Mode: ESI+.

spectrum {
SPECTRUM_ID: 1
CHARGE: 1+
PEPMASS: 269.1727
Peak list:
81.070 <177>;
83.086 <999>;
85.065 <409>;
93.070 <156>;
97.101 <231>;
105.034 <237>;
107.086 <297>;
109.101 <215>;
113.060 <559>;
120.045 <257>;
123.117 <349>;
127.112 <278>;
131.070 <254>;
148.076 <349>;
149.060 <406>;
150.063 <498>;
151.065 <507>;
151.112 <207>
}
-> Ion formula probably C13H26NaO4+. Confidence 0.88. RT = 604 s.
Peaks:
151.112 = C10H15O+
131.070 = C6H11O3+
127.112 = C8H15O+
123.117 = C9H15+
113.060 = C6H9O2+
109.101 = C8H13+
107.086 = C8H11+
97.101 = C7H13+
93.070 = C7H9+
85.065 = C5H9O+
83.086 = C6H11+
81.070 = C6H9+

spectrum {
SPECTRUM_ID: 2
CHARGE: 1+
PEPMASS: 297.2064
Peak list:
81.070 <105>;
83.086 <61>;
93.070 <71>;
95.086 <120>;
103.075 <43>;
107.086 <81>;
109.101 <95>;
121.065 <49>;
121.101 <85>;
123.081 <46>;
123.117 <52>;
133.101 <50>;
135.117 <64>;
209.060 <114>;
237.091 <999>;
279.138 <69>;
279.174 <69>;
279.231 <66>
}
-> Ion formula probably C17H29O4+. Much of the strong signal is not assigned to this ion. RT = 602 s

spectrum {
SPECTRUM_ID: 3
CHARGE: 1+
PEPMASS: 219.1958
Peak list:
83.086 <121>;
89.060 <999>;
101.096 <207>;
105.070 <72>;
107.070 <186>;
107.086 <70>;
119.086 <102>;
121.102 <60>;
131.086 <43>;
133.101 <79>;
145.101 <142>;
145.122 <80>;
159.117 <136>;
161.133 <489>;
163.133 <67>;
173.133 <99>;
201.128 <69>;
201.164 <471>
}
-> [M+H]+ of C12H26O3; a weak lead is 1-[2-(2-butoxyethoxy)ethoxy]butane, CCCCOCCOCCOCCCC or something close to it. Class: Organooxygen compounds. Confidence 0.50. RT = 602 s.
Peaks:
163.133 = C8H19O3+ (loss of C4H8)
145.122 = C8H17O2+ (loss of C4H10O)
121.102 = C9H13+ (loss of C3H14O3)
107.086 = C8H11+
107.070 = C4H11O3+
101.096 = C6H13O+
83.086 = C6H11+

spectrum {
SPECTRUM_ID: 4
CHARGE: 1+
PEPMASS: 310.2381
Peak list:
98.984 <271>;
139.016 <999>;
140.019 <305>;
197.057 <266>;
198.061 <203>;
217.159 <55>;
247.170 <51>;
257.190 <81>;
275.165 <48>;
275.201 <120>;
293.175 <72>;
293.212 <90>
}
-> Ion formula probably C18H32NO3+. Much of the strong signal is not assigned to this ion. RT = 605 s

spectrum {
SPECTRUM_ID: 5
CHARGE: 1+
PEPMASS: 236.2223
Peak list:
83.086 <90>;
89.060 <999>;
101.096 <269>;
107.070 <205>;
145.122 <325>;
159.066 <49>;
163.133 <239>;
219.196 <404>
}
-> [M+NH4]+ of C12H26O3, probably 1-[2-(2-butoxyethoxy)ethoxy]butane, CCCCOCCOCCOCCCC. Class: Organooxygen compounds. Confidence 0.80. RT = 602 s.
Possible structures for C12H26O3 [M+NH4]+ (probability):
1-[2-(2-butoxyethoxy)ethoxy]butane, CCCCOCCOCCOCCCC: 0.80
not listed: 0.20
Peaks:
219.196 = C12H27O3+ (loss of NH3)
163.133 = C8H19O3+ (*OCCOCCOCCCC)
107.070 = C4H11O3+
101.096 = C6H13O+ (*CCOCCCC)
83.086 = C6H11+

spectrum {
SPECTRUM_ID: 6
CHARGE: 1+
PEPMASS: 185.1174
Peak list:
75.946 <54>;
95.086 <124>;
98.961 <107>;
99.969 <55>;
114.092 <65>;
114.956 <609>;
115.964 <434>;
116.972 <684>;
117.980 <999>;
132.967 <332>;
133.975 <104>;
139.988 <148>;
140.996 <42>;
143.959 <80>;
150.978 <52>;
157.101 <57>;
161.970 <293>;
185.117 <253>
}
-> Ion formula probably C10H17O3+. This scan alone may not settle the call. Much of the strong signal is not assigned to this ion. RT = 605 s

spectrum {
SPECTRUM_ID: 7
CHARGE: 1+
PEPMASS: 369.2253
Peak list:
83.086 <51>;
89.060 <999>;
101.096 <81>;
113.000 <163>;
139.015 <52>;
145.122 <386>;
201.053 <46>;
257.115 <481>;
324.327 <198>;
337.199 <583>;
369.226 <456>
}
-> Ion formula probably C18H34NaO6+. This scan alone may not settle the call. Confidence 0.75. RT = 602 s.
Peaks:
369.226 = C18H34NaO6+ (precursor)
337.199 = C17H30NaO5+ (loss of CH4O)
145.122 = C8H17O2+
101.096 = C6H13O+
89.060 = C4H9O2+
83.086 = C6H11+

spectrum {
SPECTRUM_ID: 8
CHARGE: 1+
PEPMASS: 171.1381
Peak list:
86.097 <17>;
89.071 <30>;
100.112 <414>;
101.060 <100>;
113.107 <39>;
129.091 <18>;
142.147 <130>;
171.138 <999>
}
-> The ion is C10H19O2+. May be an in-source fragment. RT = 603 s

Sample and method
Source given for the study: environmental samples
MS platform: Q Exactive
Sample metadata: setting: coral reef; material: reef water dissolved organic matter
Data set: Moorea2021 Diel PearlJam Recharge
Tags: Coral reefs, DOM
